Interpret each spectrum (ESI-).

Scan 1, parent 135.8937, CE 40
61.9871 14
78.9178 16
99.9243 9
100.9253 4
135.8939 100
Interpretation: Reads as inorganic or metal-containing ion. (p = 0.80). Eluted at 6.1 min.

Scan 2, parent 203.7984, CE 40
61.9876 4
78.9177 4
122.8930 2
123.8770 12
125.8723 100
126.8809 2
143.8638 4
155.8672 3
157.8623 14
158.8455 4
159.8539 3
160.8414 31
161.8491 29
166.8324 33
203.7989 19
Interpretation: Reads as inorganic or metal-containing ion. (p = 0.80). Eluted at 6.2 min.

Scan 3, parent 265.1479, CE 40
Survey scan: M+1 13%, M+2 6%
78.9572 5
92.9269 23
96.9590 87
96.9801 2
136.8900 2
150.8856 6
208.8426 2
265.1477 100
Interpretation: Formula candidates: C12H25O4S- 0.54. If right, neutral C12H26O4S, [M-H]-. Eluted at 6.1 min.

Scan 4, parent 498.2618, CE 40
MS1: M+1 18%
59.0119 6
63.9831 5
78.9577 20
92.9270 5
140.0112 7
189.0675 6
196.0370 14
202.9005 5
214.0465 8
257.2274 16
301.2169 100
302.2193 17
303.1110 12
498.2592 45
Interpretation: Best ion formula, uncertain: C23H42NNaO7P-. This ion alone may not settle the call. Eluted at 6.2 min.

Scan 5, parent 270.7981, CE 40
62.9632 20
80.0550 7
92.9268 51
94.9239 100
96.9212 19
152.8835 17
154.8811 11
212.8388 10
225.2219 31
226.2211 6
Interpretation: Reads as inorganic or metal-containing ion. (p = 0.80). Eluted at 6.1 min.

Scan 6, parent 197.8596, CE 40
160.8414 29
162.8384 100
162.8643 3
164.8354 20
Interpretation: Reads as inorganic or metal-containing ion. (p = 0.80) The spectrum may be mixed. Eluted at 6.2 min.

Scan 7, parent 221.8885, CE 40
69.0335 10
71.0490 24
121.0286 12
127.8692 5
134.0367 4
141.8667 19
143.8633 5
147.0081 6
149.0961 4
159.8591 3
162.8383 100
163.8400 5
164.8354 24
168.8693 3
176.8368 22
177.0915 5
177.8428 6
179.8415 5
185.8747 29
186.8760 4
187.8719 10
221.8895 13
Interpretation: Reads as inorganic or metal-containing ion. (p = 0.80). Eluted at 6.1 min.

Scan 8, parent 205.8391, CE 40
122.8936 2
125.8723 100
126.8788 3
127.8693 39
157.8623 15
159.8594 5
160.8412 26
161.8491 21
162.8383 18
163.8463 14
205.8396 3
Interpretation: Reads as inorganic or metal-containing ion. (p = 0.80). Eluted at 6.2 min.

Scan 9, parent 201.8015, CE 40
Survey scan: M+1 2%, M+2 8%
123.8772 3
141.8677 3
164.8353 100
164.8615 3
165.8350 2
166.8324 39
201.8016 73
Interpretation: Reads as inorganic or metal-containing ion. (p = 0.80). Eluted at 6.1 min.

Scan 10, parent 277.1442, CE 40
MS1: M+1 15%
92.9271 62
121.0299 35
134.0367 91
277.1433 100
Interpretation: C16H21O4-; most likely C16H22O4 as [M-H]-. No structure assigned. Eluted at 6.2 min.

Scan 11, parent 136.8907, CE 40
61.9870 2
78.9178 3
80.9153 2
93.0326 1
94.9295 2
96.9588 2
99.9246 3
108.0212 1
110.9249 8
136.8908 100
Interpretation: Reads as inorganic or metal-containing ion. (p = 0.80). Eluted at 6.1 min.

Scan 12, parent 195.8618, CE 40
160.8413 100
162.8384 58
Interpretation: Reads as inorganic or metal-containing ion. (p = 0.80) The spectrum may be mixed. Eluted at 6.2 min.

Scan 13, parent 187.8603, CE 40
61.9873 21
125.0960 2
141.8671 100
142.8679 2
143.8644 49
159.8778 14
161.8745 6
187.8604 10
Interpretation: Reads as inorganic or metal-containing ion. (p = 0.80). Eluted at 6.1 min.

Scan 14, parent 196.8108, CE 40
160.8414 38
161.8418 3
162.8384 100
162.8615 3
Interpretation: Reads as inorganic or metal-containing ion. (p = 0.80). Eluted at 6.1 min.

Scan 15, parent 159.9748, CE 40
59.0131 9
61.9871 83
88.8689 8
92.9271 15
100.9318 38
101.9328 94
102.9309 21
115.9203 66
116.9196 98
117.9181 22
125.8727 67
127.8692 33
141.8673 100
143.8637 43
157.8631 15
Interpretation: Reads as inorganic or metal-containing ion. (p = 0.80) The spectrum may be mixed. Eluted at 6.1 min.

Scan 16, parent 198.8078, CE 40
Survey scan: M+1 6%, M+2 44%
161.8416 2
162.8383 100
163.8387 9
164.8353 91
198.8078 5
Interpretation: Reads as inorganic or metal-containing ion. (p = 0.80). Eluted at 6.2 min.

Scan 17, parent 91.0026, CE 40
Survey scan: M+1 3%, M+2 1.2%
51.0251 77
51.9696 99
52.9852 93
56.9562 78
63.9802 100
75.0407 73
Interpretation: Reads as inorganic or metal-containing ion. (p = 0.65). Eluted at 6.1 min.

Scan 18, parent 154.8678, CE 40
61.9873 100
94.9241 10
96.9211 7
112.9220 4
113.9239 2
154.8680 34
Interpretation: Reads as inorganic or metal-containing ion. (p = 0.80). Eluted at 6.1 min.

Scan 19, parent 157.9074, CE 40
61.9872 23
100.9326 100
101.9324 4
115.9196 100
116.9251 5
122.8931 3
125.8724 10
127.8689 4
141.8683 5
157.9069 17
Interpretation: Reads as inorganic or metal-containing ion. (p = 0.80) The spectrum may be mixed. Eluted at 6.2 min.

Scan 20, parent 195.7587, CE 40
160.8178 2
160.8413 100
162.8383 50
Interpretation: Reads as inorganic or metal-containing ion. (p = 0.80) The spectrum may be mixed. Eluted at 6.2 min.

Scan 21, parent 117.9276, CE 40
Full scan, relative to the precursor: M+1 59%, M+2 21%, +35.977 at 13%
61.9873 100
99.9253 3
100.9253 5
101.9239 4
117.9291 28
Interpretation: Reads as inorganic or metal-containing ion. (p = 0.80). Eluted at 6.2 min.

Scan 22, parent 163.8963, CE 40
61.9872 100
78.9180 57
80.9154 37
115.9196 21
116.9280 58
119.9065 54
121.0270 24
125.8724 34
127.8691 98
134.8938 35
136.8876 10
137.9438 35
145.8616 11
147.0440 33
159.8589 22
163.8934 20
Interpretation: Reads as inorganic or metal-containing ion. (p = 0.80) The spectrum may be mixed. Eluted at 6.2 min.

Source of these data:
Species: Homo sapiens
Mass spectrometer: Thermo Orbitrap Exploris 120
Study design: Whole blood metabolomics of patients with maple syrup urine disease (BCKDHA mutation), patients after liver transplantation, and healthy controls. The design compares disease and post-transplant groups with healthy controls in positive and negative ion modes.
Sample metadata: method: negative ion mode, C18; material: whole blood; chromatography: Reversed phase; ACQUITY UPLC BEH C18 (100 x 2.1mm,1.7um)
Dataset: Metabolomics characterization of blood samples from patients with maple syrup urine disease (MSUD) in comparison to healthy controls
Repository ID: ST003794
